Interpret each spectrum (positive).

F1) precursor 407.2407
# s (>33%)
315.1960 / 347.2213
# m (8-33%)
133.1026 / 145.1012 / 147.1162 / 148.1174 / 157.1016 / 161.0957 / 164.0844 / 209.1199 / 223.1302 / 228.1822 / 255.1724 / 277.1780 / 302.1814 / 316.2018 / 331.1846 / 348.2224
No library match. No confident formula. Fragments with one fitting formula: 157.1016 C12H13+, 147.1162 C11H15+, 145.1012 C11H13+. RT 4.3 min.

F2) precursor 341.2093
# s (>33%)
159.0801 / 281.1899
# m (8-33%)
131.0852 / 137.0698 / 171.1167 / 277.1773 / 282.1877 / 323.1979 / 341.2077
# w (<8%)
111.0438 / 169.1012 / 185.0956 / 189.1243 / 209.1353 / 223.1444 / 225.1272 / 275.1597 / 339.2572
Ion formula probably C20H30NaO3+. A better scan would help confirm this. RT 4.4 min.
Assigned peaks: m/z 111.0438 C6H7O2+; m/z 131.0852 C10H11+; m/z 159.0801 C11H11O+; m/z 169.1012 C13H13+; m/z 171.1167 C13H15+; m/z 185.0956 C13H13O+; m/z 189.1243 C11H18NaO+; m/z 277.1773 C15H26NaO3+ loss of C5H4; m/z 281.1899 C20H25O+ loss of H5NaO2; m/z 323.1979 C20H28NaO2+ loss of H2O; m/z 341.2077 precursor

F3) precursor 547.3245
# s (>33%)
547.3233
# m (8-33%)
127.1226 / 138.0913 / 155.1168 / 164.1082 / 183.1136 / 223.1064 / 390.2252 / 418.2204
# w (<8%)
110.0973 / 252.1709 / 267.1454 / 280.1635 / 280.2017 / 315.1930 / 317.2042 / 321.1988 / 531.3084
C27H43N6O6+; most likely C27H42N6O6 as [M+H]+. No structure assigned. A better scan would help confirm this. RT 4.6 min.
Assigned peaks: m/z 110.0973 C7H12N+; m/z 127.1226 C7H15N2+; m/z 138.0913 C8H12NO+; m/z 183.1136 C9H15N2O2+; m/z 252.1709 C13H22N3O2+; m/z 267.1454 C12H19N4O3+; m/z 280.2017 C15H26N3O2+; m/z 390.2252 C22H32NO5+; m/z 418.2204 C23H32NO6+; m/z 531.3084 C27H41N5O6+•; m/z 547.3233 precursor
Chance of each structure for C27H42N6O6 [M+H]+: Westiellamide, CC(C)C1NC(=O)C2N=C(OC2C)C(C(C)C)NC(=O)C2N=C(OC2C)C(C(C)C)NC(=O)C2N=C1OC2C: 0.26; none of these: 0.74

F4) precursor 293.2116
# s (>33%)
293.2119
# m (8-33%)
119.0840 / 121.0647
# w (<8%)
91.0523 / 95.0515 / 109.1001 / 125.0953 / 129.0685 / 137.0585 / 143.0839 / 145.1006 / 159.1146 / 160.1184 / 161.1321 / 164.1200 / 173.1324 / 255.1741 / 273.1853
Ion formula C18H29O3+; adduct and structure open. RT 4.8 min.

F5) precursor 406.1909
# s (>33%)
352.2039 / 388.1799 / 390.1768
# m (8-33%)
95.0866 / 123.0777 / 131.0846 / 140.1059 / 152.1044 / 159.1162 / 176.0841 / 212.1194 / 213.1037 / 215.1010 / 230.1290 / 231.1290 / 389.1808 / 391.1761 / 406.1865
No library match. Ranked ion formulas (unconfirmed): C26H29ClNO+ 0.08. Precursor loses H2O to 388.1799. Fragments with one fitting formula: 159.1162 C12H15+. RT 4.8 min.

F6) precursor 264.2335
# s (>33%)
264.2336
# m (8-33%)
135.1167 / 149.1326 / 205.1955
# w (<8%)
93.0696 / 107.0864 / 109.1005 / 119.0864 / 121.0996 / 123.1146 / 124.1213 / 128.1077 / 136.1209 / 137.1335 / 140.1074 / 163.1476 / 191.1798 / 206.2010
C17H30NO+; most likely C17H29NO as [M+H]+. No structure assigned. Class: Prenol lipids. RT 4.9 min.
Assigned peaks: m/z 93.0696 C7H9+; m/z 107.0864 C8H11+; m/z 109.1005 C8H13+; m/z 119.0864 C9H11+; m/z 128.1077 C7H14NO+; m/z 135.1167 C10H15+; m/z 137.1335 C10H17+; m/z 140.1074 C8H14NO+; m/z 149.1326 C11H17+; m/z 163.1476 C12H19+; m/z 191.1798 C14H23+ loss of C3H7NO; m/z 205.1955 C15H25+ loss of C2H5NO; m/z 264.2336 precursor
Chance of each structure for C17H29NO [M+H]+: N-[(2E,6E)-3,7,11-trimethyldodeca-2,6,10-trienyl]acetamide, CC(=O)NCC=C(C)CCC=C(C)CCC=C(C)C: 0.41; none of these: 0.59

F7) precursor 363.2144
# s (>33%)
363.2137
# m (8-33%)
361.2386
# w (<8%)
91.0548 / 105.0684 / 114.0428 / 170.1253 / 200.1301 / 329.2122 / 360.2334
Ion formula C19H32NaO5+; adduct and structure open. This ion alone may not settle the call. RT 5.0 min.

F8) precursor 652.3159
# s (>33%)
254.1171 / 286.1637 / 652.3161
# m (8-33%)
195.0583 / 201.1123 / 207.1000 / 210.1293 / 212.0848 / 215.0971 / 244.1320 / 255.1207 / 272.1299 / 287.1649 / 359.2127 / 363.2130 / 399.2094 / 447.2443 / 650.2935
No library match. No confident formula. RT 5.0 min.

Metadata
Organism or sample type: Cyanobacteria
Acquired on: maXis
Study: Cyanobacteria Plate 32 33 34
Keywords: cyanobacterial extracts
Accession: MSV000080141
